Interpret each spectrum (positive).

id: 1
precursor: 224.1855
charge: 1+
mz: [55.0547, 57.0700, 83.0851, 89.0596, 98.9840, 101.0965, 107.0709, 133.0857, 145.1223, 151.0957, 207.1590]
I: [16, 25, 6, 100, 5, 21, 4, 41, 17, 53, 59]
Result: No annotation. RT 5.8 min.

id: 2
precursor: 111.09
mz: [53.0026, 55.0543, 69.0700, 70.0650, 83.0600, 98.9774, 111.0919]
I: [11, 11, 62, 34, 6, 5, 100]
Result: Low-mass fragments fit 83.0600 C4H7N2+, 70.0650 C4H8N+, 69.0700 C5H9+, 55.0543 C4H7+. Possible markers: 70.0650 (proline immonium). RT 5.7 min.

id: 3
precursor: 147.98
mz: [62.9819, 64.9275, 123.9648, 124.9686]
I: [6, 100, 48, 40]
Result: Likely inorganic or metal-containing ion. RT 5.9 min.

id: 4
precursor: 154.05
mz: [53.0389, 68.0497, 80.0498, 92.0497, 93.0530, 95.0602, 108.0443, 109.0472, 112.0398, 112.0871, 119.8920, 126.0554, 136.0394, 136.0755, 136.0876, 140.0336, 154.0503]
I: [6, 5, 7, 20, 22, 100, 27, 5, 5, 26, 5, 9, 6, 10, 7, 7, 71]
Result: Low-mass fragments fit 126.0554 C6H8NO2+, 108.0443 C6H6NO+, 92.0497 C6H6N+, 80.0498 C5H6N+, 68.0497 C4H6N+, 53.0389 C4H5+. RT 5.8 min.

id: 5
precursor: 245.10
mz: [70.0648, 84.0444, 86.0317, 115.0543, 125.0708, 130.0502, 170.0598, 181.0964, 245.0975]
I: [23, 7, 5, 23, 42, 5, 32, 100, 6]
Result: Low-mass fragments fit 125.0708 C6H9N2O+, 115.0543 C9H7+, 84.0444 C4H6NO+, 70.0648 C4H8N+. Possible markers: 70.0648 (proline immonium). RT 5.8 min.

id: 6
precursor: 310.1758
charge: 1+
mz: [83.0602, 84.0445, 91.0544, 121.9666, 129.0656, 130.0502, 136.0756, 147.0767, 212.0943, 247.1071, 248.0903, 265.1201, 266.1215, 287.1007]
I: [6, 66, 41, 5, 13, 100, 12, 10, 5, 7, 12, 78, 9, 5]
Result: Low-mass fragments fit 147.0767 C5H11N2O3+, 136.0756 C8H10NO+, 130.0502 C5H8NO3+, 129.0656 C5H9N2O2+, 91.0544 C7H7+, 84.0445 C4H6NO+, 83.0602 C4H7N2+. Possible markers: 91.0544 (benzyl or tropylium), 84.0445 (glutamate or glutamine fragment). RT 5.9 min.

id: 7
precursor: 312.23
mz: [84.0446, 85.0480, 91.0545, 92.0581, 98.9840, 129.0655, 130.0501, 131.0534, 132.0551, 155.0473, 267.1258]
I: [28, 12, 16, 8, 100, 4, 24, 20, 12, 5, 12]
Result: Low-mass fragments fit 130.0501 C5H8NO3+, 91.0545 C7H7+, 84.0446 C4H6NO+. Possible markers: 91.0545 (benzyl or tropylium), 84.0446 (glutamate or glutamine fragment). RT 5.7 min.

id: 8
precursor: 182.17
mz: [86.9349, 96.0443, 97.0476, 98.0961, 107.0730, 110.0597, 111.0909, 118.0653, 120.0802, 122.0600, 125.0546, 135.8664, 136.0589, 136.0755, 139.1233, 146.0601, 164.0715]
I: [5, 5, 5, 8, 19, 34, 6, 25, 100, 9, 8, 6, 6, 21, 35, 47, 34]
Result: Unknown. RT 5.7 min.

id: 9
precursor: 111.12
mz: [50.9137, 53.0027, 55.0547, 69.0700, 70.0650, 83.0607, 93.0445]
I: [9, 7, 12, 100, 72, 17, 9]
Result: No annotation. RT 5.8 min.

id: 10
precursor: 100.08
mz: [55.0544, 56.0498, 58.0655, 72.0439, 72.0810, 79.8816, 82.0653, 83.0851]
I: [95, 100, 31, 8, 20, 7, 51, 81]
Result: Unknown. RT 5.7 min.

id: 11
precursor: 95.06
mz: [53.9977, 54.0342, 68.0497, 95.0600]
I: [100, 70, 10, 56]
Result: Low-mass fragments fit 68.0497 C4H6N+, 54.0342 C3H4N+. RT 5.8 min.

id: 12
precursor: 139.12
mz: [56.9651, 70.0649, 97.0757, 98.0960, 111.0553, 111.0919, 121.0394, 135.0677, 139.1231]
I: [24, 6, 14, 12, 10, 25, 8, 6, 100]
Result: No annotation. RT 5.7 min.

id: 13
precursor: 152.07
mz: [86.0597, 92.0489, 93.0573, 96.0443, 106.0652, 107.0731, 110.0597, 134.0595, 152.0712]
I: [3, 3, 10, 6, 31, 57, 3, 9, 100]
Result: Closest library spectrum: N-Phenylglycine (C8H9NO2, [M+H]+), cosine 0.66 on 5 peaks; too weak to name it. Low-mass fragments fit 110.0597 C6H8NO+, 106.0652 C7H8N+, 96.0443 C5H6NO+, 86.0597 C4H8NO+. RT 5.8 min.

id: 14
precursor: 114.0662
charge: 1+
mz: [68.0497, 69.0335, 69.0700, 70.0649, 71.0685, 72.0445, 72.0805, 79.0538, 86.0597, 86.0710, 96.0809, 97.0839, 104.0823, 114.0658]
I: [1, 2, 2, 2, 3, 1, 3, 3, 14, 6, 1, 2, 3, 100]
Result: Low-mass fragments fit 86.0710 C3H8N3+, 86.0597 C4H8NO+, 72.0445 C3H6NO+, 70.0649 C4H8N+, 69.0700 C5H9+, 69.0335 C4H5O+, 68.0497 C4H6N+. RT 5.8 min.

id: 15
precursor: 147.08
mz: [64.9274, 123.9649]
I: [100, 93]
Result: Likely inorganic or metal-containing ion. RT 5.9 min.

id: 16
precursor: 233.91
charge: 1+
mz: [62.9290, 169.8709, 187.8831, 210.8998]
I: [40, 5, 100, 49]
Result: Likely inorganic or metal-containing ion. RT 5.8 min.

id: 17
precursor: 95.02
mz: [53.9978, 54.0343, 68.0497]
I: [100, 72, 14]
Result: No confident match or formula. RT 5.8 min.

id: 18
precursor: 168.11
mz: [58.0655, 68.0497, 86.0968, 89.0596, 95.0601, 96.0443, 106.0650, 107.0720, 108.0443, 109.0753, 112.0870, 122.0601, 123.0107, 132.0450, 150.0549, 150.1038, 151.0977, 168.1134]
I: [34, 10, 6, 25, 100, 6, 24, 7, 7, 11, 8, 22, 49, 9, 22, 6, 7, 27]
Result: Low-mass fragments fit 112.0870 C5H10N3+, 89.0596 C4H9O2+, 86.0968 C5H12N+, 58.0655 C3H8N+. Possible markers: 89.0596 (polyethylene glycol unit). RT 5.9 min.

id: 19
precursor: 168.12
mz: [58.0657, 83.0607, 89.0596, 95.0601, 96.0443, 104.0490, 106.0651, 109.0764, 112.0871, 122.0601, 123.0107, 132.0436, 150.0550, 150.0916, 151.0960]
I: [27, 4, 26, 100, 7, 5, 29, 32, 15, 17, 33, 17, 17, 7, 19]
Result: No confident match or formula. RT 5.7 min.

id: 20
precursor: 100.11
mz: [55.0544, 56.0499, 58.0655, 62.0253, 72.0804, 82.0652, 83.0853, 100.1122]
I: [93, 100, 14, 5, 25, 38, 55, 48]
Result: Low-mass fragments fit 83.0853 C6H11+, 72.0804 C4H10N+. RT 5.7 min.

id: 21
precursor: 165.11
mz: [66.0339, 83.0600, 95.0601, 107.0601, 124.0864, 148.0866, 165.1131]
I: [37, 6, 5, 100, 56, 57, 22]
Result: Low-mass fragments fit 83.0600 C4H7N2+. RT 5.8 min.

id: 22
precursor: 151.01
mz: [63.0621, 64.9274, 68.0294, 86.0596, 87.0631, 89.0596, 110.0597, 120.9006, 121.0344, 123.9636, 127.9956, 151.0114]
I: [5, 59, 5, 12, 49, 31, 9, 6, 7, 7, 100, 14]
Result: No annotation. RT 5.9 min.

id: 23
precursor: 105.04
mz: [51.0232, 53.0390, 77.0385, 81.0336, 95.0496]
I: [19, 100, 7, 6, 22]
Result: Not annotated. RT 5.8 min.

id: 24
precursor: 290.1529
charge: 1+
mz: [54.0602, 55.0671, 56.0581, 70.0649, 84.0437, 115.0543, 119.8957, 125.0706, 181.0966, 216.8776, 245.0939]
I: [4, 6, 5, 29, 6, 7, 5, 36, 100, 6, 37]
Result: Low-mass fragments fit 125.0706 C6H9N2O+, 115.0543 C9H7+, 70.0649 C4H8N+. Possible markers: 70.0649 (proline immonium). RT 5.8 min.

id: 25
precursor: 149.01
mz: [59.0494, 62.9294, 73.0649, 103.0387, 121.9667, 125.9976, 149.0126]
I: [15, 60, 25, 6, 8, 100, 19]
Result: No confident match or formula. RT 5.9 min.

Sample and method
Sample origin: Homo sapiens
Acquired on: Q Exactive
Run details: clinical group: resistant hypertension patients; material: urine; extract: chloroform/methanol/water (1:3:1); method: pHILIC, Q Exactive, positive mode MS/MS; smoking: ExSmoker
Dataset: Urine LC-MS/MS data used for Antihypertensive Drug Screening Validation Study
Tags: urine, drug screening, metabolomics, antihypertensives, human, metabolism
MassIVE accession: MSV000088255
